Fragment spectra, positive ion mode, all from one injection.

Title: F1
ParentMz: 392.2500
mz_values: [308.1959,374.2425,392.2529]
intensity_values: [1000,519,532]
ion: ["C16H26N3O3+ loss of C5H8O","C21H32N3O3+ loss of H2O","C21H34N3O4+ (precursor)"]
Assignment: Tentative composition C21H34N3O4+. This scan alone may not settle the call. Elutes at 10.4 min.

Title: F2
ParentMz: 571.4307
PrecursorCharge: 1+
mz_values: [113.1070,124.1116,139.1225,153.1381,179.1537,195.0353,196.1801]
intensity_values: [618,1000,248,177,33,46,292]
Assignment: By mass alone: 153.1381 C9H17N2+, 139.1225 C8H15N2+, 124.1116 C8H14N+, 113.1070 C6H13N2+. Tentative formulas, best first: C31H59N2O7+ 0.21. Elutes at 10.4 min.

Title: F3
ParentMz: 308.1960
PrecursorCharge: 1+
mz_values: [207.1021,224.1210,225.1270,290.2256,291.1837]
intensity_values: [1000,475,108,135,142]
ion: ["C12H15O3+ loss of C4H11N3",null,null,null,null]
Assignment: Likely formula C16H25N3O3 ([M+H]+, ion C16H26N3O3+). This scan alone may not settle the call. Elutes at 10.5 min.

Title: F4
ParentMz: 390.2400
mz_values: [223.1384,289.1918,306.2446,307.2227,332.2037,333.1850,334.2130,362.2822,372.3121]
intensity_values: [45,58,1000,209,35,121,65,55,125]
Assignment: Tentative formulas, best first: C18H36N3O4S+ 0.14. Elutes at 10.6 min.

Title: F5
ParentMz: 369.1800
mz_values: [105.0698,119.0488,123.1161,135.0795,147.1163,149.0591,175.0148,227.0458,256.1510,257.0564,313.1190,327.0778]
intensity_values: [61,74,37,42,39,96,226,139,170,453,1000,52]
ion: ["C8H9+","C8H7O+",null,"C9H11O+",null,"C9H9O2+",null,"C12H7N2O3+ loss of C9H18O",null,"C13H9N2O4+ loss of C8H16","C17H17N2O4+ loss of C4H8",null]
Assignment: Tentative composition C21H25N2O4+. This scan alone may not settle the call. Elutes at 11.2 min.

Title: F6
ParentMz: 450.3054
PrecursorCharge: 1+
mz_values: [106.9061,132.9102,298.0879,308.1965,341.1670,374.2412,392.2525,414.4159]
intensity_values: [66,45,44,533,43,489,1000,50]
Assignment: No annotation. Elutes at 11.2 min.

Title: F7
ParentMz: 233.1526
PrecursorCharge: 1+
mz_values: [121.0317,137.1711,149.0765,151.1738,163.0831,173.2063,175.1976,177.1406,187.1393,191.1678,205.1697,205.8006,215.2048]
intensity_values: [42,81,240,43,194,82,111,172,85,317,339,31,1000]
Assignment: Tentative composition C15H21O2+. This scan alone may not settle the call. Much of the strong signal is not assigned to this ion. Elutes at 11.3 min.

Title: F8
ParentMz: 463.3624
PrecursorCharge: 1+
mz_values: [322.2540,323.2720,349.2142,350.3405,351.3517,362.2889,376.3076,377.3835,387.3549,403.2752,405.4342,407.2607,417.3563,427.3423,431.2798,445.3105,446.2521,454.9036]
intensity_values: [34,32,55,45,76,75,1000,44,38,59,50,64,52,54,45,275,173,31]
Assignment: Tentative formulas, best first: C26H47N4O3+ 0.11. Elutes at 11.5 min.

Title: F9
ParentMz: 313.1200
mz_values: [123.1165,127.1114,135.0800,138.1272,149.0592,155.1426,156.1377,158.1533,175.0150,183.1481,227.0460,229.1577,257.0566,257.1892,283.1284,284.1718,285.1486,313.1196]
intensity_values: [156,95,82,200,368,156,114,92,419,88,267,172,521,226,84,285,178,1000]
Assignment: Neutral losses: C4H8 to 257.0566. By mass alone: 138.1272 C9H16N+, 123.1165 C9H15+. Elutes at 11.7 min.

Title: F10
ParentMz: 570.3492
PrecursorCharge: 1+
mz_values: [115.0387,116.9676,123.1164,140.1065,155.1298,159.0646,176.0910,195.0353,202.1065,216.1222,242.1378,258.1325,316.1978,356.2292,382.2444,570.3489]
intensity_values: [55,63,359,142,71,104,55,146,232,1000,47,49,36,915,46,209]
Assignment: By mass alone: 123.1164 C9H15+, 115.0387 C5H7O3+. Elutes at 11.7 min.

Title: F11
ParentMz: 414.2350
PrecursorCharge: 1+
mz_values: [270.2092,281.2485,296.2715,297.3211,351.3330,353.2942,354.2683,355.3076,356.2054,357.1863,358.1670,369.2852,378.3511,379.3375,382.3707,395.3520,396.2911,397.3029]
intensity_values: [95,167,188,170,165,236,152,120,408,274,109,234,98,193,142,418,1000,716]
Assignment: Tentative composition C21H33N3NaO4+. Another ion of the same compound would help confirm this. Much of the strong signal is not assigned to this ion. Elutes at 11.8 min.

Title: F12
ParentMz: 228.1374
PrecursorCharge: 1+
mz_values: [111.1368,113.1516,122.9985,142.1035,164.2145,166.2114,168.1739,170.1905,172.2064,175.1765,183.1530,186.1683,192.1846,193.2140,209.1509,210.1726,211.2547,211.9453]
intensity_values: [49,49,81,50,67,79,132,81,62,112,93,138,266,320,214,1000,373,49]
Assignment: Unassigned. Elutes at 11.8 min.

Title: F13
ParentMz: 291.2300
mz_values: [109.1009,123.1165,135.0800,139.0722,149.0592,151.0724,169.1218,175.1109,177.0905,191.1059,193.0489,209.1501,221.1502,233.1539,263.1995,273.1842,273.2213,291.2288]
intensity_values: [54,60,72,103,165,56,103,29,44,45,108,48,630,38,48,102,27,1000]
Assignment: Tentative composition C19H31O2+. The call may need more than this one scan. Elutes at 12.0 min.

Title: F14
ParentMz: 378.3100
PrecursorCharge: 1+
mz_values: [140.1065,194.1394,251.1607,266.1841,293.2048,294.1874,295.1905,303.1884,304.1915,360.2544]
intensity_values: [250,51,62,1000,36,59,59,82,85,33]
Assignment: Tentative formulas, best first: C22H40N3O2+ 0.20. Elutes at 12.1 min.

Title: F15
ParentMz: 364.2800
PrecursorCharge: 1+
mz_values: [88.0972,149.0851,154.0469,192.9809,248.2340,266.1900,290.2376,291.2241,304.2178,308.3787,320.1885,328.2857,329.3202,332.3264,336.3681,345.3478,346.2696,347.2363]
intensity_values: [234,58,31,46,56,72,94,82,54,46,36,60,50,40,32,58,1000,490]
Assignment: Tentative composition C22H38NO3+. This scan alone may not settle the call. Elutes at 12.1 min.

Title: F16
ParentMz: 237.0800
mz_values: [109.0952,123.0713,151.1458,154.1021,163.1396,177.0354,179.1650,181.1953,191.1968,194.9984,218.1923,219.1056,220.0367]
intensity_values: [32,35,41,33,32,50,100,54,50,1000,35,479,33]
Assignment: Likely calcium adduct ion: CaC8H21O3S+. This scan alone may not settle the call. Elutes at 12.4 min.

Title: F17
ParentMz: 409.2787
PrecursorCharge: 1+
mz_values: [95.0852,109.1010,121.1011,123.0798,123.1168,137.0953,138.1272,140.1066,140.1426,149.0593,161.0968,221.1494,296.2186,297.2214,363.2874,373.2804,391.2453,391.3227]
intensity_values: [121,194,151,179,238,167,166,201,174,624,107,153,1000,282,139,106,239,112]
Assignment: By mass alone: 140.1426 C9H18N+, 138.1272 C9H16N+, 123.1168 C9H15+, 121.1011 C9H13+, 109.1010 C8H13+, 95.0852 C7H11+. Tentative formulas, best first: C21H37N4O4+ 0.10. Elutes at 12.4 min.

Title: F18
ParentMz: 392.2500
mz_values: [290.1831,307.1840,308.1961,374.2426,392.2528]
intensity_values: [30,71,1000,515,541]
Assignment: Tentative formulas, best first: C21H34N3O4+ 0.32. Elutes at 12.6 min.

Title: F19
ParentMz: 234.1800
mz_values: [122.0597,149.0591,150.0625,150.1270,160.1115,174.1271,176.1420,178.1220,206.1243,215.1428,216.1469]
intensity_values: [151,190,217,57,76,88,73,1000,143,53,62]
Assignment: Not annotated. Elutes at 13.5 min.

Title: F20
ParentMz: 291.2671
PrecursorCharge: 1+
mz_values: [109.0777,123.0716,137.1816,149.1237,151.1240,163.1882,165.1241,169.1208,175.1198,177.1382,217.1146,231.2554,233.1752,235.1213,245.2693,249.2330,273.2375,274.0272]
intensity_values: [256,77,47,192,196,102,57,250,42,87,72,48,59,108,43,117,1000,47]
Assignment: Tentative composition C20H35O+. This scan alone may not settle the call. Much of the strong signal is not assigned to this ion. Elutes at 13.5 min.

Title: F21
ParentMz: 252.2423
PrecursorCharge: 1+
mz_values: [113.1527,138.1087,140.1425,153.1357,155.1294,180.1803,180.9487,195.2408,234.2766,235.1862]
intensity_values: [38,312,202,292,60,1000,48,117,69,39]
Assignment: Composition C15H30N3+; not identified further. This scan alone may not settle the call. Much of the strong signal is not assigned to this ion. Elutes at 14.3 min.

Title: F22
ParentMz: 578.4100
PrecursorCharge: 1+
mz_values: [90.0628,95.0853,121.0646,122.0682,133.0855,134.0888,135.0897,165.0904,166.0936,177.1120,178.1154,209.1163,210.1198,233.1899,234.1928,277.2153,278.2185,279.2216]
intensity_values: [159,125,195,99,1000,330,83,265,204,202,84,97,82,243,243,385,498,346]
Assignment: By mass alone: 95.0853 C7H11+. Elutes at 14.4 min.

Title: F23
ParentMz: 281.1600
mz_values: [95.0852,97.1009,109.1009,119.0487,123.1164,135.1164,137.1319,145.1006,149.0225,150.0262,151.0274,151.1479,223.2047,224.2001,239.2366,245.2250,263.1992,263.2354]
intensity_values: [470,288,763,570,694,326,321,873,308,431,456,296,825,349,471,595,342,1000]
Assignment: By mass alone: 145.1006 C11H13+, 137.1319 C10H17+, 135.1164 C10H15+, 123.1164 C9H15+, 97.1009 C7H13+. Elutes at 15.1 min.

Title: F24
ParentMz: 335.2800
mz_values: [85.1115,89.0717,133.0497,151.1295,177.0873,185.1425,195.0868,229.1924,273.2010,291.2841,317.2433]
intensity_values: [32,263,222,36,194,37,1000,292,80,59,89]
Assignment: Tentative composition C18H39O5+. This scan alone may not settle the call. Much of the strong signal is not assigned to this ion. Elutes at 15.3 min.

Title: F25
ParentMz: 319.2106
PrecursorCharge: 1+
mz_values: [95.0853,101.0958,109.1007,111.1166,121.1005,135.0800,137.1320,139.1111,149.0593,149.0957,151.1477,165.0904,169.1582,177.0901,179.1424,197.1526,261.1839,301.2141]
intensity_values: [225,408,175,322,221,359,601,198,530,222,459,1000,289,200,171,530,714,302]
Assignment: By mass alone: 151.1477 C11H19+, 137.1320 C10H17+, 121.1005 C9H13+, 111.1166 C8H15+, 109.1007 C8H13+, 95.0853 C7H11+. Tentative formulas, best first: C17H27N4O2+ 0.13. Elutes at 15.8 min.

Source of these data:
Source: Homo sapiens
MS platform: LTQ Orbitrap Velos
Preparation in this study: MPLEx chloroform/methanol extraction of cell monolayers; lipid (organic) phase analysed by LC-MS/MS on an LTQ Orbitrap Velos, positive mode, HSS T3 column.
Sample metadata: method: lipidomics LC-MS/MS positive mode, HSS T3 column, LTQ Orbitrap Velos; material: primary human airway epithelial cells; treatment: mock infection; time: 36 h
Study: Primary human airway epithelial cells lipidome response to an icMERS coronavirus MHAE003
